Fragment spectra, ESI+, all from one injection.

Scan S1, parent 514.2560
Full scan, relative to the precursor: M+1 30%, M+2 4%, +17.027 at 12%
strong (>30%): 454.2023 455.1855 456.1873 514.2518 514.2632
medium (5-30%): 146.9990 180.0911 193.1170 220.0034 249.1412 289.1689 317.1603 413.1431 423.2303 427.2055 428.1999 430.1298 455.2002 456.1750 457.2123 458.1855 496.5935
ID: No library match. No formula scored well. Mass differences fit C3H9N to 455.1855. RT = 12.3 min CE 15.

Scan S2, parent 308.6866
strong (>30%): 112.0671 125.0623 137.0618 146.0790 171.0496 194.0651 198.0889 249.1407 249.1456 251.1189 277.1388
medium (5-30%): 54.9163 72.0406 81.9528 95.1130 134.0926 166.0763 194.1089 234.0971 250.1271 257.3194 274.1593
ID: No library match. No formula scored well. The spectrum may be mixed. RT = 12.3 min CE 15.

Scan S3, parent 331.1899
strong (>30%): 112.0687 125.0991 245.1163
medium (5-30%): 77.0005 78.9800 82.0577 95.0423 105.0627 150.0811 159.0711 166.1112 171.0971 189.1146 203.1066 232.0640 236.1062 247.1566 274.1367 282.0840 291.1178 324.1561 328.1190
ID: Tentative composition C20H27O4+. Some main peaks are unassigned, so the spectrum may be mixed. RT = 12.8 min CE 15.

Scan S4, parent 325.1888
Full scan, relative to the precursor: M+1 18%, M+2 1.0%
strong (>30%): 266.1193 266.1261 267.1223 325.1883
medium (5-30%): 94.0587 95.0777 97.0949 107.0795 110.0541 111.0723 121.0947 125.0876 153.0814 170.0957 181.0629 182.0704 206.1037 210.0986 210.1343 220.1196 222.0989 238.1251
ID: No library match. Ranked ion formulas (unconfirmed): C20H25N2O2+ 0.35. Low-mass fragments fit 121.0947 C4H13N2O2+, 107.0795 C3H11N2O2+. RT = 13.0 min CE 15.

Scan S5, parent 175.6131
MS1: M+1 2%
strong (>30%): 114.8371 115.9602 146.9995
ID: Likely multiply charged ion. This ion alone may not settle the call. Confidence 0.90. RT = 13.1 min CE 15.

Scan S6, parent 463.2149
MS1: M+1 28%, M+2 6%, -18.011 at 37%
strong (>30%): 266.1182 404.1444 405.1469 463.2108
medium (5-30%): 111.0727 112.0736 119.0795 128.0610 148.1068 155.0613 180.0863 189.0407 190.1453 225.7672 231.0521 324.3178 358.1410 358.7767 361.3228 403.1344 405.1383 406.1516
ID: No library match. No formula scored well. Mass differences fit C3H9N to 404.1444. Low-mass fragments fit 119.0795 C4H11N2O2+. RT = 13.2 min CE 15.

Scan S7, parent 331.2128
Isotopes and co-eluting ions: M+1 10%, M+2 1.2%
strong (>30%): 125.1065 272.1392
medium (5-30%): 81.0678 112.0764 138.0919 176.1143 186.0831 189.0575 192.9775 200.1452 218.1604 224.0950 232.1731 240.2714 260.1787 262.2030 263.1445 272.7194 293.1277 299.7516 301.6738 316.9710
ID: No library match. No formula scored well. Mass differences fit C3H9N to 272.1392. RT = 13.3 min CE 15.

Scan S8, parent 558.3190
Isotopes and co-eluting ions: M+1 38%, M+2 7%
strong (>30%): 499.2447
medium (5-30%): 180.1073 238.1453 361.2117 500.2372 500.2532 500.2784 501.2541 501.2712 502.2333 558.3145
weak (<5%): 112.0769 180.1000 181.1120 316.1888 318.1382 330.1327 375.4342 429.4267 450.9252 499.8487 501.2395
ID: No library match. Ranked ion formulas (unconfirmed): C28H49NO8P+ 0.23. Mass differences fit C3H9N to 499.2447. RT = 13.4 min CE 15.

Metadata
Acquired on: Waters SYNAPT G2-S
